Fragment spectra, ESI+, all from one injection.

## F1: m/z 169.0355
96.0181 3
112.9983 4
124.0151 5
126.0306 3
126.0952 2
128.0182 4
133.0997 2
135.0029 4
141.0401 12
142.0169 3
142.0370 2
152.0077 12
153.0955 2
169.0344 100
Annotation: Ion formula C5H5N4O3+; adduct and structure open. tR 23 s.

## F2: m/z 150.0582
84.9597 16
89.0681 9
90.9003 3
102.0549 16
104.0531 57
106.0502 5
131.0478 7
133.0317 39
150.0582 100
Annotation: [M+H]+ of C5H11NO2S, probably Methionine, CSCCC(N)C(=O)O. Likely class: Carboxylic acids and derivatives. (p = 0.88). tR 24 s.
Peak formulas, by exact mass: 102.0549 = C4H8NO2+ (loss of CH4S); 104.0531 = C4H10NS+ (loss of CH2O2); 133.0317 = C5H9O2S+ (loss of NH3); 150.0582 = precursor
Structure candidates for C5H11NO2S [M+H]+, most likely first: Methionine, CSCCC(N)C(=O)O 88%; none of these 12%

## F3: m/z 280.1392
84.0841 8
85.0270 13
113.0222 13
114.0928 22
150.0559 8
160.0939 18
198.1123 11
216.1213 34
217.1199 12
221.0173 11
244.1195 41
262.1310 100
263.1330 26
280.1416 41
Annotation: Tentative composition C11H22NO7+. tR 24 s.

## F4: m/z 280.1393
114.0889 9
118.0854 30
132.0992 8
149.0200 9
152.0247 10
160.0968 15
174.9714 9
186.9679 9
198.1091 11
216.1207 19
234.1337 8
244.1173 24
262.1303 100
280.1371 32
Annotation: Ion formula C11H22NO7+; adduct and structure open. A better scan would help confirm this. tR 25 s.

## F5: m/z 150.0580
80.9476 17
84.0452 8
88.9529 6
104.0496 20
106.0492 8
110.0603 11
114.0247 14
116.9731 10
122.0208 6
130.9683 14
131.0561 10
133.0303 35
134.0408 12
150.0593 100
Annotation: Ion formula C5H12NO2S+; adduct and structure open. A better scan would help confirm this. tR 25 s.

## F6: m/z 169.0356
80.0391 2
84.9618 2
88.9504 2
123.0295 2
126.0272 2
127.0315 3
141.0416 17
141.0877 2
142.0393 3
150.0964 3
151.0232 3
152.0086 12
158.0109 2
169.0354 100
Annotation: [M+H]+ of C5H4N4O3; best candidate, uncertain: Uric acid, O=c1[nH]c(=O)c2[nH]c(O)nc2[nH]1. tR 26 s.

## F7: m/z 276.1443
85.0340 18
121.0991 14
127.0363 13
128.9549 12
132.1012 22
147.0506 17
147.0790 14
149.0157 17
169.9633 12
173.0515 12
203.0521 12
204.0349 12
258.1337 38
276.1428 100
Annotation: Ion formula C12H22NO6+; adduct and structure open. A better scan would help confirm this. tR 29 s.

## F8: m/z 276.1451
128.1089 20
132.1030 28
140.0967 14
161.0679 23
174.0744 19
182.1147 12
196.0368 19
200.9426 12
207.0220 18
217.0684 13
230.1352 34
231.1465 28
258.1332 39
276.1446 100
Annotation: Ion formula C12H22NO6+; adduct and structure open. A better scan would help confirm this. tR 31 s.

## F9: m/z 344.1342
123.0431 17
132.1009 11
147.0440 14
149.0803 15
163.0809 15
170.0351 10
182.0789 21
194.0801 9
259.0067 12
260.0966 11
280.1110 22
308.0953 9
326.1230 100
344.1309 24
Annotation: Tentative composition C15H22NO8+. A better scan would help confirm this. (p = 0.87). tR 35 s.
Peak formulas, by exact mass: 123.0431 = C7H7O2+; 132.1009 = C6H14NO2+; 147.0440 = C9H7O2+ (loss of C6H15NO6); 149.0803 = C6H13O4+ (loss of C9H9NO4); 170.0351 = C11H6O2+•; 194.0801 = C10H12NO3+ (loss of C5H10O5); 326.1230 = C15H20NO7+ (loss of H2O); 344.1309 = precursor

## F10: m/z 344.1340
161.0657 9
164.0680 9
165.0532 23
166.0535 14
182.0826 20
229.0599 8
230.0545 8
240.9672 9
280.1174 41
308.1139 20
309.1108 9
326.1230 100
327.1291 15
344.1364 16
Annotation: Tentative composition C15H22NO8+. (p = 0.80). tR 37 s.
Peak formulas, by exact mass: 280.1174 = C14H18NO5+ (loss of CH2O2 + H2O); 326.1230 = C15H20NO7+ (loss of H2O); 344.1364 = precursor

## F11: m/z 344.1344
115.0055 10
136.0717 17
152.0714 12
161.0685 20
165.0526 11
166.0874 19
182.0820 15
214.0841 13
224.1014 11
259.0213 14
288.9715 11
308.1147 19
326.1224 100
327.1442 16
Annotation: Ion formula C15H22NO8+; adduct and structure open. A better scan would help confirm this. tR 38 s.

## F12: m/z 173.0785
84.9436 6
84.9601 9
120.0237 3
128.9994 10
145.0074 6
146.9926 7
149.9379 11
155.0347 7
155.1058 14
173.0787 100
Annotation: Likely inorganic or metal-containing ion. A better scan would help confirm this. (p = 0.61). tR 40 s.

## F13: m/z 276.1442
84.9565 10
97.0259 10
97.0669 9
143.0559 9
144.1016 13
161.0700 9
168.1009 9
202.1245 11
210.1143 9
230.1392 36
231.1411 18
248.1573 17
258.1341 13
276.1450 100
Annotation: Tentative composition C12H22NO6+. tR 42 s.

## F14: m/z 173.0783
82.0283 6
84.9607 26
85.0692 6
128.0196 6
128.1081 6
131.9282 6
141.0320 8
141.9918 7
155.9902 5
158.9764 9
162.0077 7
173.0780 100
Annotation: Losses from the precursor: C2H7N to 128.0196. Formula: undetermined. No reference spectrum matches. tR 43 s.

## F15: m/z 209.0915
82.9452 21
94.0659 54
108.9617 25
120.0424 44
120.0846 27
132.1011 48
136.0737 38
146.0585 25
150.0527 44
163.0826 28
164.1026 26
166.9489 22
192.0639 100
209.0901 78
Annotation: Ion formula C10H13N2O3+; adduct and structure open. Much of the strong signal is not assigned to this ion. tR 44 s.

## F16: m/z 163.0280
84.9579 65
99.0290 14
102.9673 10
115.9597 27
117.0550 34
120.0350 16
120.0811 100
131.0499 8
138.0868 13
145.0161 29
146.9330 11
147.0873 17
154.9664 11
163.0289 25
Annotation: Losses from the precursor: H2O to 145.0161. Formula: undetermined. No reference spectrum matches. tR 49 s.

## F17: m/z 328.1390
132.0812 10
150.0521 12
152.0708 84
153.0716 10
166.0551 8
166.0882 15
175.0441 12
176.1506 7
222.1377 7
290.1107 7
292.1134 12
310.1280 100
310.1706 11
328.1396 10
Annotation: Tentative composition C15H22NO7+. (p = 0.85). tR 49 s.
Peak formulas, by exact mass: 132.0812 = C9H10N+ (loss of C6H12O7); 152.0708 = C8H10NO2+ (loss of C7H12O5); 310.1280 = C15H20NO6+ (loss of H2O); 328.1396 = precursor

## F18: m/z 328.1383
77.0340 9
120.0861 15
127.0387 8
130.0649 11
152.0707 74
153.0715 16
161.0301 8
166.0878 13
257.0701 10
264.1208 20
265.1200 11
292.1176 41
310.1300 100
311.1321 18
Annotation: Tentative composition C15H22NO7+. tR 51 s.

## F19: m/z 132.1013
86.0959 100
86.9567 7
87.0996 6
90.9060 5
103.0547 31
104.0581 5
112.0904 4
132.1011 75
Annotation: Tentatively Leucine, CC(C)CC(N)C(=O)O or a related isomer (C6H13NO2, [M+H]+). Likely class: Carboxylic acids and derivatives. (p = 0.58). tR 52 s.
Peak formulas, by exact mass: 86.0959 = C5H12N+ (loss of CH2O2); 132.1011 = precursor
Structure candidates for C6H13NO2 [M+H]+, most likely first: Leucine, CC(C)CC(N)C(=O)O 58%; none of these 42%

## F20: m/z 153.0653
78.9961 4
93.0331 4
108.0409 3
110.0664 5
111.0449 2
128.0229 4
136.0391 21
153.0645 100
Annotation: C7H9N2O2+; most likely C7H8N2O2 as [M+H]+. No structure assigned. (p = 0.70). tR 53 s.
Peak formulas, by exact mass: 93.0331 = C6H5O+ (loss of CH4N2O); 136.0391 = C7H6NO2+ (loss of NH3); 153.0645 = precursor
Structure candidates for C7H8N2O2 [M+H]+, most likely first: N1-Methyl-4-pyridone-3-carboxamide, Cn1ccc(=O)c(C(N)=O)c1 30%; none of these 70%

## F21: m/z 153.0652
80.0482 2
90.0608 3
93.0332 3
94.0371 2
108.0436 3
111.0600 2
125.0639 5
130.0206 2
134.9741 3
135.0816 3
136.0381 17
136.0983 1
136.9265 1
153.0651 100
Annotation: Ion formula C7H9N2O2+; adduct and structure open. A better scan would help confirm this. tR 54 s.

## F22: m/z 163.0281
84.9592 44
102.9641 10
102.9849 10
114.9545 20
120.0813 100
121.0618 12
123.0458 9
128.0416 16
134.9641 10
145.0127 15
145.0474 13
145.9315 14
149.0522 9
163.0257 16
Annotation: Formula: undetermined. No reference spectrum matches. tR 57 s.

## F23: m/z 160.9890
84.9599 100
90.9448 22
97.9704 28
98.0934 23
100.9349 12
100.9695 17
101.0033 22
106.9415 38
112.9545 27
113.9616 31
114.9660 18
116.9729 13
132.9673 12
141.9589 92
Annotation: Likely inorganic or metal-containing ion. (p = 0.65). tR 59 s.

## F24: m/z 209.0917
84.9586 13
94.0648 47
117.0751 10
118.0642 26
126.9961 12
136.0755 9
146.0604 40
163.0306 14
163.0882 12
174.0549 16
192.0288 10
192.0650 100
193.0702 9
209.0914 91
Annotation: C10H13N2O3+; most likely C10H12N2O3 as [M+H]+. No structure assigned. (p = 0.90). tR 61 s.
Peak formulas, by exact mass: 94.0648 = C6H8N+ (loss of C4H5NO3); 118.0642 = C8H8N+ (loss of C2H5NO3); 136.0755 = C8H10NO+ (loss of C2H3NO2); 146.0604 = C9H8NO+ (loss of CH5NO2); 174.0549 = C10H8NO2+ (loss of H2O + NH3); 192.0650 = C10H10NO3+ (loss of NH3); 209.0914 = precursor
Structure candidates for C10H12N2O3 [M+H]+, most likely first: Kynurenine, Nc1ccccc1C(=O)CC(N)C(=O)O 20%; none of these 80%

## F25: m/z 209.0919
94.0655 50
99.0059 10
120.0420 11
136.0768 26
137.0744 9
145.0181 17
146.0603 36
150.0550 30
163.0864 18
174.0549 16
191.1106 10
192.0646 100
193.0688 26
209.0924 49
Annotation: [M+H]+ of C10H12N2O3; best candidate, uncertain: Kynurenine, Nc1ccccc1C(=O)CC(N)C(=O)O. A better scan would help confirm this. (p = 0.52). tR 63 s.
Peak formulas, by exact mass: 94.0655 = C6H8N+ (loss of C4H5NO3); 146.0603 = C9H8NO+ (loss of CH5NO2); 150.0550 = C8H8NO2+ (loss of C2H5NO); 163.0864 = C9H11N2O+ (loss of CH2O2); 174.0549 = C10H8NO2+ (loss of H2O + NH3); 192.0646 = C10H10NO3+ (loss of NH3); 209.0924 = precursor
Structure candidates for C10H12N2O3 [M+H]+, most likely first: Kynurenine, Nc1ccccc1C(=O)CC(N)C(=O)O 52%; none of these 48%

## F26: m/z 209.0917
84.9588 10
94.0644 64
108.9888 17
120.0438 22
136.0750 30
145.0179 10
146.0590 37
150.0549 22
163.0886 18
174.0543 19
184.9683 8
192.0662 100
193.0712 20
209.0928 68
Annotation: Ion formula C10H13N2O3+; adduct and structure open. A better scan would help confirm this. (p = 0.98). tR 64 s.
Peak formulas, by exact mass: 94.0644 = C6H8N+ (loss of C4H5NO3); 120.0438 = C7H6NO+ (loss of C3H7NO2); 136.0750 = C8H10NO+ (loss of C2H3NO2); 146.0590 = C9H8NO+ (loss of CH5NO2); 150.0549 = C8H8NO2+ (loss of C2H5NO); 174.0543 = C10H8NO2+ (loss of H2O + NH3); 209.0928 = precursor

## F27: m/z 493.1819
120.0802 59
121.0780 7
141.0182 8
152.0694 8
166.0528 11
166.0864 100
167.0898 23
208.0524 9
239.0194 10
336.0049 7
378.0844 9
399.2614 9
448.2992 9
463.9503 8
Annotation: Fragments with one fitting formula: 166.0864 C9H12NO2+, 141.0182 C6H5O4+, 120.0802 C8H10N+. Often a marker: 120.0802 (phenylalanine immonium); isomers are possible. Formula: undetermined. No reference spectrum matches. tR 64 s.

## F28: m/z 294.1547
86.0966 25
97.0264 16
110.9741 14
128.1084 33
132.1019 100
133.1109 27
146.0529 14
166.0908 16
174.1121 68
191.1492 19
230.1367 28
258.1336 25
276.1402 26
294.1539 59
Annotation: Tentative composition C12H24NO7+. tR 68 s.

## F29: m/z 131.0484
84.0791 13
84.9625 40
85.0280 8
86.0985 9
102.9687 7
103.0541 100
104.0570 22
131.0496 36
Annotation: Losses from the precursor: CO to 103.0541. Fragments with one fitting formula: 103.0541 C8H7+. Formula: undetermined. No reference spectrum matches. tR 69 s.

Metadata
Species: Homo sapiens
Instrument: maXis 4G
Preparation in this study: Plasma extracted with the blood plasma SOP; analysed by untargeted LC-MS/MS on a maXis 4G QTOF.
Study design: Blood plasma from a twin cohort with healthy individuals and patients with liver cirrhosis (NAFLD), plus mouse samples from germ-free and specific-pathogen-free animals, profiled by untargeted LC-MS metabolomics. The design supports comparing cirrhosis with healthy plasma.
Clinical group: liver cirrhosis
Material: blood plasma
Title: Nobel twin study blood plasma
